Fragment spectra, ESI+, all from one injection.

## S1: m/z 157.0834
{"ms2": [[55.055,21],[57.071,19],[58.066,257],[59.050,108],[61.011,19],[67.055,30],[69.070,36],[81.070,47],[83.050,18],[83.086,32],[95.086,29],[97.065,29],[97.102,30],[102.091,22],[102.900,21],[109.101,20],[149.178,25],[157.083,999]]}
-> Low-mass fragments fit 83.050 C5H7O+, 59.050 C3H7O+, 57.071 C4H9+. Eluted at 810 s.

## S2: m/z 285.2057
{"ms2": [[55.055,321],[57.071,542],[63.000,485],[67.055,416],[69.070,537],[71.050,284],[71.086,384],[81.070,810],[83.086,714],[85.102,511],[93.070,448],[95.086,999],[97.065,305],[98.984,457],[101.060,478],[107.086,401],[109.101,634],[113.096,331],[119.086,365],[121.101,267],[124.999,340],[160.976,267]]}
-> Low-mass fragments fit 121.101 C9H13+, 109.101 C8H13+, 107.086 C8H11+, 101.060 C5H9O2+, 97.065 C6H9O+, 95.086 C7H11+, 93.070 C7H9+, 85.102 C6H13+, 83.086 C6H11+, 81.070 C6H9+, 71.086 C5H11+, 71.050 C4H7O+, 69.070 C5H9+, 67.055 C5H7+, 57.071 C4H9+, 55.055 C4H7+. Eluted at 804 s.

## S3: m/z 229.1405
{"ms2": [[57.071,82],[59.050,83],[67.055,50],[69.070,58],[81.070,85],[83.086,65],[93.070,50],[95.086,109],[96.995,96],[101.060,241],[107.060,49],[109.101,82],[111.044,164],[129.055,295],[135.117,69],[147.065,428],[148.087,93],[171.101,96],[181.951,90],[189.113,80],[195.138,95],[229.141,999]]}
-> Low-mass fragments fit 107.060 C6H7N2+, 59.050 C3H7O+, 57.071 C4H9+. Eluted at 814 s.

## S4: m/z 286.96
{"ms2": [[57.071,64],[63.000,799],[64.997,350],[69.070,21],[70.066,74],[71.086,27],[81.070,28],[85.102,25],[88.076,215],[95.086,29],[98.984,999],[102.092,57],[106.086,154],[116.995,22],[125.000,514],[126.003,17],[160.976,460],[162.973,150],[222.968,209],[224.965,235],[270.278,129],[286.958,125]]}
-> Low-mass fragments fit 70.066 C4H8N+, 57.071 C4H9+. Eluted at 809 s.

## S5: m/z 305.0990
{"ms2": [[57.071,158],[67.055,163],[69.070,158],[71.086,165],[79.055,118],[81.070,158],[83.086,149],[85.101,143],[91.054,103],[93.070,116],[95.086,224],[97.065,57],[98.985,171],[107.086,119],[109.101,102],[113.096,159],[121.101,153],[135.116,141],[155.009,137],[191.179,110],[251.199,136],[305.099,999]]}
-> Low-mass fragments fit 121.101 C9H13+, 109.101 C8H13+, 107.086 C8H11+, 97.065 C6H9O+, 95.086 C7H11+, 93.070 C7H9+, 91.054 C7H7+, 85.101 C6H13+, 83.086 C6H11+, 81.070 C6H9+, 79.055 C6H7+, 71.086 C5H11+, 69.070 C5H9+, 67.055 C5H7+, 57.071 C4H9+. Commonly read as 91.054 (benzyl or tropylium), though other structures fit. Eluted at 810 s.

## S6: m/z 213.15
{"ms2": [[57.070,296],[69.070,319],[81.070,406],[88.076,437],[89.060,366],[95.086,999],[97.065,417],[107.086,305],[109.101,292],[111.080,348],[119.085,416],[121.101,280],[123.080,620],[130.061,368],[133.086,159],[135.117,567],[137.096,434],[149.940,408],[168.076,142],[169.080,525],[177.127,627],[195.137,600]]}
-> Low-mass fragments fit 135.117 C10H15+, 109.101 C8H13+, 107.086 C8H11+, 97.065 C6H9O+, 95.086 C7H11+, 89.060 C4H9O2+, 81.070 C6H9+, 69.070 C5H9+, 57.070 C4H9+. Commonly read as 89.060 (polyethylene glycol unit), though other structures fit. Eluted at 804 s.

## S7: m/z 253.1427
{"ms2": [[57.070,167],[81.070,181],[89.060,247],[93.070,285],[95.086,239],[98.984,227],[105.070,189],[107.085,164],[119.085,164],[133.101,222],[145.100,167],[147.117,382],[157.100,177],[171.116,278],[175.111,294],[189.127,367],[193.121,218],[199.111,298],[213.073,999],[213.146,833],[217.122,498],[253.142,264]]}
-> Low-mass fragments fit 147.117 C11H15+, 107.085 C8H11+, 105.070 C8H9+, 95.086 C7H11+, 93.070 C7H9+, 89.060 C4H9O2+, 81.070 C6H9+, 57.070 C4H9+. Commonly read as 89.060 (polyethylene glycol unit), though other structures fit. Eluted at 806 s.

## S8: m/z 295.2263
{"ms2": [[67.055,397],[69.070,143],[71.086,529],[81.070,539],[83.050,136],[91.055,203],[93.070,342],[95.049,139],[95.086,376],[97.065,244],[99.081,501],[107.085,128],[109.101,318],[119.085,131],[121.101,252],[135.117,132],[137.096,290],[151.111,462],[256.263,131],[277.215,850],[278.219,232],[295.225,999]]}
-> Low-mass fragments fit 135.117 C10H15+, 119.085 C9H11+, 109.101 C8H13+, 107.085 C8H11+, 99.081 C6H11O+, 97.065 C6H9O+, 95.086 C7H11+, 95.049 C6H7O+, 93.070 C7H9+, 91.055 C7H7+, 83.050 C5H7O+, 81.070 C6H9+, 71.086 C5H11+, 69.070 C5H9+, 67.055 C5H7+. Commonly read as 91.055 (benzyl or tropylium), though other structures fit. Eluted at 812 s.

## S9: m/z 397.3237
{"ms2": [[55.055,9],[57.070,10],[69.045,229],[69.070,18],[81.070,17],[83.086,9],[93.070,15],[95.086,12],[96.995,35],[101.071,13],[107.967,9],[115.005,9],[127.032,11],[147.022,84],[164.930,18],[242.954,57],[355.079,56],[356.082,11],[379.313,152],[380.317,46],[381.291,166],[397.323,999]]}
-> Low-mass fragments fit 101.071 C4H9N2O+, 95.086 C7H11+, 93.070 C7H9+, 81.070 C6H9+, 69.070 C5H9+, 69.045 C3H5N2+. Eluted at 797 s.

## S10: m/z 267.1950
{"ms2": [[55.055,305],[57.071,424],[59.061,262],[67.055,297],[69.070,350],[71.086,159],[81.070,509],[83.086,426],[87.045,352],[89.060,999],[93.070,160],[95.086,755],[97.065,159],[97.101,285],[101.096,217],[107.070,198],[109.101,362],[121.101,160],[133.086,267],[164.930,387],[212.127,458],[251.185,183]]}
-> Low-mass fragments fit 109.101 C8H13+, 107.070 C4H11O3+, 101.096 C6H13O+, 97.101 C7H13+, 97.065 C6H9O+, 95.086 C7H11+, 93.070 C7H9+, 89.060 C4H9O2+, 87.045 C4H7O2+, 83.086 C6H11+, 81.070 C6H9+, 71.086 C5H11+, 69.070 C5H9+, 67.055 C5H7+, 59.061 C2H7N2+, 57.071 C4H9+, 55.055 C4H7+. Commonly read as 89.060 (polyethylene glycol unit), though other structures fit. Eluted at 800 s.

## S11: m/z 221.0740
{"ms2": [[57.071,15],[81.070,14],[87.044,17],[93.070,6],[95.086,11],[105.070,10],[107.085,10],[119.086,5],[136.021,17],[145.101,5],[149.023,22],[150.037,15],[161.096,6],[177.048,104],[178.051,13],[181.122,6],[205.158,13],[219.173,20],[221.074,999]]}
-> Low-mass fragments fit 119.086 C9H11+, 107.085 C8H11+, 105.070 C8H9+, 95.086 C7H11+, 93.070 C7H9+, 81.070 C6H9+, 57.071 C4H9+. Eluted at 805 s.

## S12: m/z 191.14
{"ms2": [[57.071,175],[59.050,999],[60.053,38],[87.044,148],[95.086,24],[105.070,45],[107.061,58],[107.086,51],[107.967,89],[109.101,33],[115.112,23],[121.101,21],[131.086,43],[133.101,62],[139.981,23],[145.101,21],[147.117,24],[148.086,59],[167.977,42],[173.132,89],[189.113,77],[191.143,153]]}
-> Low-mass fragments fit 133.101 C10H13+, 87.044 C4H7O2+, 59.050 C3H7O+, 57.071 C4H9+. Eluted at 807 s.

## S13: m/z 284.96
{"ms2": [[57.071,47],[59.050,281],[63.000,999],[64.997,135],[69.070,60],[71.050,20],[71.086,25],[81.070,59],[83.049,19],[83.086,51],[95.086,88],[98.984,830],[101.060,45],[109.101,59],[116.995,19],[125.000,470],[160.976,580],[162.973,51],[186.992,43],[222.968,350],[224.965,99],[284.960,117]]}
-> Low-mass fragments fit 83.086 C6H11+, 81.070 C6H9+, 69.070 C5H9+, 59.050 C3H7O+. Eluted at 809 s.

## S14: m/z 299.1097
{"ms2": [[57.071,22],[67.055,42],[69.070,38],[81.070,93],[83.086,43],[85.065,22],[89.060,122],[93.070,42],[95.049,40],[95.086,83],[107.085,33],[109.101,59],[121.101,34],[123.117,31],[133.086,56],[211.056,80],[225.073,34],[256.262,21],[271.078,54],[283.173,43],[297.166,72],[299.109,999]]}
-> Low-mass fragments fit 109.101 C8H13+, 107.085 C8H11+, 95.086 C7H11+, 95.049 C6H7O+, 93.070 C7H9+, 89.060 C4H9O2+, 85.065 C5H9O+, 83.086 C6H11+, 81.070 C6H9+, 69.070 C5H9+, 67.055 C5H7+. Commonly read as 89.060 (polyethylene glycol unit), though other structures fit. Eluted at 800 s.

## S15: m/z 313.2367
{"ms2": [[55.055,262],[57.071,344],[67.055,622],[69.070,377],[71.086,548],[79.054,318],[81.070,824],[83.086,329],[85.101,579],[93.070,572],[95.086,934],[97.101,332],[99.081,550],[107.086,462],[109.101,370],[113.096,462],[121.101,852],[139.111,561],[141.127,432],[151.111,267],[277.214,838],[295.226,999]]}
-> Low-mass fragments fit 121.101 C9H13+, 113.096 C7H13O+, 109.101 C8H13+, 107.086 C8H11+, 99.081 C6H11O+, 97.101 C7H13+, 95.086 C7H11+, 93.070 C7H9+, 85.101 C6H13+, 83.086 C6H11+, 81.070 C6H9+, 79.054 C6H7+, 71.086 C5H11+, 69.070 C5H9+, 67.055 C5H7+, 57.071 C4H9+, 55.055 C4H7+. Eluted at 811 s.

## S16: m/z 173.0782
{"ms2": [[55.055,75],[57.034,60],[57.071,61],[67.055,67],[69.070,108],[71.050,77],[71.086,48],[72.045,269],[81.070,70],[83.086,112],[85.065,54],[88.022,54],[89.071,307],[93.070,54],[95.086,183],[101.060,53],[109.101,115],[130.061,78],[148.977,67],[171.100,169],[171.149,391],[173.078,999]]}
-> Low-mass fragments fit 101.060 C5H9O2+, 71.086 C5H11+, 57.071 C4H9+. Eluted at 815 s.

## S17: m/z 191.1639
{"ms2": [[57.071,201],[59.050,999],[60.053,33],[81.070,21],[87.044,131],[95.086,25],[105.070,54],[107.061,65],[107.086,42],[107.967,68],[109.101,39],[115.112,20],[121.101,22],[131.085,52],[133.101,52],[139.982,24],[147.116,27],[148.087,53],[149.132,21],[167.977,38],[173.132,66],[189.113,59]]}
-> Low-mass fragments fit 59.050 C3H7O+, 57.071 C4H9+. Eluted at 807 s.

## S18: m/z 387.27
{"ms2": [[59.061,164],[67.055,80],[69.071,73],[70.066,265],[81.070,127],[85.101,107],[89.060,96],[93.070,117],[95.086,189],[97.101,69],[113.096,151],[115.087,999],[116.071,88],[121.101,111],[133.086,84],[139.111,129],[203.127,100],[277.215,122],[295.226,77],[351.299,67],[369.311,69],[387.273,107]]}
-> Low-mass fragments fit 133.086 C6H13O3+, 121.101 C9H13+, 116.071 C5H10NO2+, 115.087 C5H11N2O+, 113.096 C7H13O+, 97.101 C7H13+, 95.086 C7H11+, 93.070 C7H9+, 89.060 C4H9O2+, 85.101 C6H13+, 81.070 C6H9+, 70.066 C4H8N+, 69.071 C5H9+, 67.055 C5H7+, 59.061 C2H7N2+. Commonly read as 70.066 (proline immonium), though other structures fit. Eluted at 813 s.

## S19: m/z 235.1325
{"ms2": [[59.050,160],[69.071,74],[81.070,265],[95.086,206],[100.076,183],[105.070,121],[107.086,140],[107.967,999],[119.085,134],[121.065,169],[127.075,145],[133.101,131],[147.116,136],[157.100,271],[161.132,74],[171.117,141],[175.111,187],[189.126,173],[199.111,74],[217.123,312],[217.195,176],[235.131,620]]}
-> Low-mass fragments fit 133.101 C10H13+, 119.085 C9H11+, 107.086 C8H11+, 105.070 C8H9+, 100.076 C5H10NO+, 95.086 C7H11+, 81.070 C6H9+, 69.071 C5H9+, 59.050 C3H7O+. Eluted at 795 s.

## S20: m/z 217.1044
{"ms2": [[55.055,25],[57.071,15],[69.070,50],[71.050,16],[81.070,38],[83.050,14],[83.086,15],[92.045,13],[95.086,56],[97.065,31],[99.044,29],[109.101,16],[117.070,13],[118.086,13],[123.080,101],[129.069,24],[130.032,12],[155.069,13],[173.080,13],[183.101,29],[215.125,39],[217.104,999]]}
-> Low-mass fragments fit 117.070 C9H9+, 81.070 C6H9+, 57.071 C4H9+, 55.055 C4H7+. Eluted at 798 s.

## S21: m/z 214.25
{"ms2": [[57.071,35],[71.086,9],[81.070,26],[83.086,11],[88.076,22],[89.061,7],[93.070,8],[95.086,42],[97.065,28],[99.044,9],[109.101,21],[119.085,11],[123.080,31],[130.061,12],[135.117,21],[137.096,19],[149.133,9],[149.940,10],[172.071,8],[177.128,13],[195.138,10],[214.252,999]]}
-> No annotation. Eluted at 806 s.

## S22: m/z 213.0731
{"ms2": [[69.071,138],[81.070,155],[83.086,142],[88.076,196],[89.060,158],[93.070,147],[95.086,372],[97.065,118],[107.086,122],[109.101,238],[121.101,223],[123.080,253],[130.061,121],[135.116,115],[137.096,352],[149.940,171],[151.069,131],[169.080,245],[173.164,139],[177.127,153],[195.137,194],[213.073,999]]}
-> Low-mass fragments fit 97.065 C6H9O+, 89.060 C4H9O2+, 83.086 C6H11+, 81.070 C6H9+, 69.071 C5H9+. Commonly read as 89.060 (polyethylene glycol unit), though other structures fit. Eluted at 799 s.

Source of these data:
Organism: Streptomyces griseoflavus
Acquired on: Q Exactive
Preparation in this study: LC-purified hormaomycin analysed on a Q Exactive mass spectrometer.
Material: hormaomycin (LC purified)
Method: Q Exactive
Run type: standard
Strain: W384
Study: hormaomycin (Streptomyces griseoflavus W384)
